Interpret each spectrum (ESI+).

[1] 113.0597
113.0598   15 "C6H9O2+ precursor"
108.9583   4
90.9478   12
72.9375   21
71.9406   2
71.9297   3
55.0184   100 "C3H3O+ (loss of C3H6O)"
Annotation: Ion formula C6H9O2+; adduct and structure open. A better scan would help confirm this. Estimated probability 0.97. Observed at 5.3 min.
Candidates for C6H10O3 [M+H-H2O]+, with the chance of each: 2-hydroxypropyl prop-2-enoate, C=CC(=O)OCC(C)O, p=8%; 3-hydroxypropyl prop-2-enoate, C=CC(=O)OCCCO, p=3%; other, p=89%

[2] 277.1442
277.1436   51 "C16H21O4+ precursor"
268.1389   58
259.2414   21
259.1327   30 "C16H19O3+ (loss of H2O)"
247.1338   90 "C15H19O3+ (loss of CH2O)"
238.1284   100
233.1369   23
229.1227   31 "C15H17O2+ (loss of CH4O2)"
224.1309   36
149.1328   19 "C11H17+"
135.1172   26 "C10H15+"
121.1014   30
109.1012   20 "C8H13+"
107.0855   23 "C8H11+"
95.0856   43 "C7H11+"
93.0699   29 "C7H9+"
81.0701   44 "C6H9+"
67.0546   23 "C5H7+"
Annotation: Tentative composition C16H21O4+. This ion alone may not settle the call. Estimated probability 0.82. Observed at 5.2 min.

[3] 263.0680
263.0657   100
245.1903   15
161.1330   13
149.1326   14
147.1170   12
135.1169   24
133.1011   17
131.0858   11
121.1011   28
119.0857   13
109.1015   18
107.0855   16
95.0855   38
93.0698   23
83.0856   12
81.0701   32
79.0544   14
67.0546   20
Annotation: Tentative formulas, best first: C10H16O6P+, score 0.53. If right, neutral C10H15O6P, [M+H]+. Assuming C10H16O6P+: peaks explained: 133.1011 C10H13+, 131.0858 C10H11+, 119.0857 C9H11+, 109.1015 C8H13+, 107.0855 C8H11+, 95.0855 C7H11+, 93.0698 C7H9+, 83.0856 C6H11+, 81.0701 C6H9+, 79.0544 C6H7+, 67.0546 C5H7+. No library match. Observed at 5.2 min.

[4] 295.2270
295.2257   42 "C18H31O3+ precursor"
277.2162   100 "C18H29O2+ (loss of H2O)"
151.1120   52 "C10H15O+"
135.1169   51 "C10H15+"
133.1009   43 "C10H13+"
121.1011   49
109.1010   43 "C8H13+"
107.0856   44 "C8H11+"
105.0697   29 "C8H9+"
99.0805   81 "C6H11O+"
97.1013   32 "C7H13+"
95.0855   72 "C7H11+"
93.0700   54 "C7H9+"
83.0856   32 "C6H11+"
81.0701   67 "C6H9+"
79.0544   34 "C6H7+"
71.0859   75 "C5H11+"
67.0546   56 "C5H7+"
Annotation: Tentatively the lipid FA 18:3;O (C18H30O3, [M+H]+). Estimated probability 0.54. Observed at 5.4 min.

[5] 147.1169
147.1169   100 "C11H15+ precursor"
145.1012   3
142.0254   10
124.0149   69
123.9644   39
122.0194   3
119.0856   47 "C9H11+ (loss of C2H4)"
105.9538   4
105.0699   52 "C8H9+ (loss of C3H6)"
97.0077   3
93.0699   4 "C7H9+ (loss of C4H6)"
91.0543   37 "C7H7+ (loss of C4H8)"
81.0702   6 "C6H9+ (loss of C5H6)"
79.0544   4 "C6H7+ (loss of C5H8)"
69.0702   3 "C5H9+ (loss of C6H6)"
67.0546   8 "C5H7+ (loss of C6H8)"
64.9276   9
55.0547   4 "C4H7+ (loss of C7H8)"
Annotation: Ion formula C11H15+; adduct and structure open. Estimated probability 1.00. Observed at 5.4 min.

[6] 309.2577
309.2578   100 "C23H33+ precursor"
227.1794   8 "C17H23+ (loss of C6H10)"
215.1797   12 "C16H23+ (loss of C7H10)"
213.1638   8 "C16H21+ (loss of C7H12)"
201.1638   11 "C15H21+"
199.1480   8 "C15H19+"
161.1325   7 "C12H17+"
159.1169   5 "C12H15+"
149.1326   18 "C11H17+"
147.1168   9 "C11H15+"
145.1012   46 "C11H13+"
133.1012   4 "C10H13+"
109.1013   4 "C8H13+"
107.0856   8 "C8H11+"
105.0699   5 "C8H9+"
95.0856   7 "C7H11+"
93.0700   4 "C7H9+"
81.0701   6 "C6H9+"
Annotation: Tentative composition C23H33+. This spectrum alone may not be enough to confirm it. Estimated probability 0.51. Observed at 5.4 min.

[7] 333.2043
333.2044   100 "C18H30NaO4+ precursor"
315.1949   15
297.1844   5
287.2004   19
272.8693   4
269.1910   6
251.2365   7
207.1382   4 "C13H19O2+"
191.1060   5 "C12H15O2+"
173.1326   5 "C13H17+"
135.1169   5 "C10H15+"
121.1012   6
119.9098   4
109.1013   6 "C8H13+"
107.0854   4 "C8H11+"
95.0853   9 "C7H11+"
81.0702   13 "C6H9+"
67.0545   4 "C5H7+"
Annotation: Ion formula C18H30NaO4+; adduct and structure open. This ion alone may not settle the call. Estimated probability 0.92. Observed at 5.2 min.

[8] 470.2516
365.2091   11 "C17H34O6P+"
298.2380   8 "C17H32NO3+"
285.2427   100 "C17H33O3+"
203.1792   5 "C15H23+"
191.1799   6 "C14H23+"
155.0107   24 "C3H8O5P+"
123.1166   5 "C9H15+"
109.1013   8 "C8H13+"
106.0502   24 "C3H8NO3+"
98.9843   7 "H4O4P+"
98.0965   50 "C6H12N+"
97.1012   7 "C7H13+"
95.0856   8 "C7H11+"
88.0394   50 "C3H6NO2+"
81.0701   8 "C6H9+"
71.0860   7 "C5H11+"
60.0449   8 "C2H6NO+"
57.0704   8 "C4H9+"
Annotation: Tentatively the lipid LPS 14:0 (C20H40NO9P, [M+H]+). Estimated probability 0.57. Observed at 5.5 min.

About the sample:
Source given for the study: environmental samples
Acquired on: Q Exactive
Method: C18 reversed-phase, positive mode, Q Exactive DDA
Title: Earth Microbiome Project - EMP500 - Metabolomics v2 - Q-Exactive
Repository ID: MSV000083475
